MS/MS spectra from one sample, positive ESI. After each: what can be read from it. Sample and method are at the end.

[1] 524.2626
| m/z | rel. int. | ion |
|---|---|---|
| 137.060 | 14 | C8H9O2+ |
| 231.173 | 9 |  |
| 249.185 | 14 | C16H25O2+ |
| 277.149 | 5 |  |
| 277.180 | 100 | C17H25O3+ |
| 295.191 | 21 | C17H27O4+ |
| 320.222 | 4 | C19H30NO3+ |
| 351.216 | 62 | C20H31O5+ |
| 383.243 | 48 | C21H35O6+ |
-> Ion formula probably C23H43NO10P+. This ion alone may not settle the call. Observed at 369 s.

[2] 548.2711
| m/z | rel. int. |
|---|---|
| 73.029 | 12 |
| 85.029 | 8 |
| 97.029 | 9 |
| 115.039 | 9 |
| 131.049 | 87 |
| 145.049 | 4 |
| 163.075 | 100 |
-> Low-mass fragments fit 115.039 C5H7O3+, 97.029 C5H5O2+. Tentative formulas, best first: C25H42NO12+ 0.24. Observed at 344 s.

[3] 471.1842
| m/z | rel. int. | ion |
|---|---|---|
| 67.942 | 3 |  |
| 111.022 | 3 |  |
| 180.085 | 3 |  |
| 195.063 | 15 | C8H12NaO4+ |
| 213.073 | 9 | C8H14NaO5+ |
| 213.984 | 3 |  |
| 281.099 | 33 | C12H18NaO6+ |
| 299.110 | 22 | C12H20NaO7+ |
| 318.165 | 4 |  |
| 367.135 | 16 |  |
| 385.147 | 18 | C16H26NaO9+ (loss of C4H6O2) |
| 471.184 | 100 | C20H32NaO11+ precursor |
-> Likely CC(O)CC(=O)OC(C)CC(=O)OC(C)CC(=O)OC(C)CC(=O)OC(C)CC(=O)O (C20H32O11, [M+Na]+). Likely class: Carboxylic acids and derivatives. Observed at 378 s.
Chance of each structure for C20H32O11 [M+Na]+: CC(O)CC(=O)OC(C)CC(=O)OC(C)CC(=O)OC(C)CC(=O)OC(C)CC(=O)O: 78%; not listed: 22%

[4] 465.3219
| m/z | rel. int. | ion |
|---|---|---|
| 81.070 | 76 | C6H9+ |
| 99.081 | 39 | C6H11O+ |
| 109.102 | 48 | C8H13+ |
| 173.096 | 29 | C12H13O+ |
| 181.159 | 35 | C12H21O+ |
| 187.111 | 32 | C13H15O+ |
| 191.107 | 28 | C12H15O2+ |
| 249.148 | 54 |  |
| 265.158 | 34 |  |
| 283.170 | 38 |  |
| 285.185 | 27 |  |
| 295.206 | 33 |  |
| 301.180 | 27 |  |
| 313.216 | 34 |  |
| 411.289 | 57 | C27H39O3+ (loss of 3 H2O) |
| 429.300 | 87 | C27H41O4+ (loss of 2 H2O) |
| 447.309 | 100 |  |
| 465.322 | 86 | C27H45O6+ precursor |
-> Ion formula C27H45O6+; adduct and structure open. Likely class: Steroids and steroid derivatives. Observed at 350 s.
Chance of each structure for C27H44O6 [M+H]+: Ponasterone A, CC(C)CCC(O)C(C)(O)C1CCC2(O)C3=CC(=O)C4CC(O)C(O)CC4(C)C3CCC12C: 46%; Ecdysone, CC(C(O)CCC(C)(C)O)C1CCC2(O)C3=CC(=O)C4CC(O)C(O)CC4(C)C3CCC12C: 22%; CC(C)(O)CCC(O)C(C)(O)C1CCC2C3=CC(=O)C4CC(O)C(O)CC4(C)C3CCC21C: 9%; not listed: 23%

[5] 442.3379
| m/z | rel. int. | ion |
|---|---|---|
| 57.034 | 7 | C3H5O+ |
| 59.050 | 100 | C3H7O+ |
| 117.091 | 58 | C6H13O2+ |
| 175.133 | 23 | C9H19O3+ |
| 233.175 | 7 | C12H25O4+ |
-> Likely PPG (7), CC(O)COC(C)COC(C)COC(C)COC(C)COC(C)COC(C)CO (C21H44O8, [M+NH4]+). Likely class: Organooxygen compounds. Observed at 374 s.
Chance of each structure for C21H44O8 [M+NH4]+: PPG (7), CC(O)COC(C)COC(C)COC(C)COC(C)COC(C)COC(C)CO: 86%; CC(O)COCC(C)OCC(C)OCC(C)OCC(C)OCC(C)OCC(C)O: 3%; not listed: 11%

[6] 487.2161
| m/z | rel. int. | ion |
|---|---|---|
| 76.992 | 1 |  |
| 86.007 | 1 |  |
| 94.962 | 1 |  |
| 124.080 | 1 |  |
| 155.951 | 1 |  |
| 193.917 | 1 |  |
| 237.738 | 1 |  |
| 242.186 | 2 |  |
| 315.069 | 6 | C11H16NaO9+ |
| 317.084 | 2 | C11H18NaO9+ |
| 375.090 | 23 | C13H20NaO11+ |
| 377.105 | 2 | C13H22NaO11+ |
| 487.216 | 100 | C21H36NaO11+ precursor |
-> C21H36NaO11+; most likely C21H36O11 as [M+Na]+. No structure assigned. This ion alone may not settle the call. Observed at 334 s.

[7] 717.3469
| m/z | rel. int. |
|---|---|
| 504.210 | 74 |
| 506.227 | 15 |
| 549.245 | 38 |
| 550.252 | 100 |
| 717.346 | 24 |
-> Ion formula probably C36H54NaO13+. This scan alone may not settle the call. Observed at 367 s.

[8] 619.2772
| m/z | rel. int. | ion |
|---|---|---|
| 122.060 | 9 | C7H8NO+ |
| 299.103 | 5 | C16H15N2O4+ |
| 313.082 | 5 | C16H13N2O5+ |
| 313.118 | 8 | C17H17N2O4+ |
| 317.112 | 25 |  |
| 329.113 | 100 | C17H17N2O5+ |
| 330.121 | 10 | C17H18N2O5+• |
| 337.874 | 6 |  |
| 426.200 | 6 |  |
| 450.155 | 8 | C25H24NO7+ |
| 450.214 | 19 | C26H30N2O5+• |
| 452.182 | 38 | C24H26N3O6+ |
| 456.211 | 7 |  |
| 468.216 | 8 |  |
| 543.262 | 7 | C31H35N4O5+ (loss of C2H4O3) |
| 571.254 | 31 |  |
| 589.265 | 40 | C32H37N4O7+ (loss of CH2O) |
| 619.273 | 12 | C33H39N4O8+ precursor |
-> C33H39N4O8+; most likely C33H38N4O8 as [M+H]+. No structure assigned. This scan alone may not settle the call. Observed at 340 s.

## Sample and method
Species: Podocarpus macrophyllus
Mass spectrometer: Orbitrap Fusion
Setting: botanical garden, adult live plants
Material: leaf
Title: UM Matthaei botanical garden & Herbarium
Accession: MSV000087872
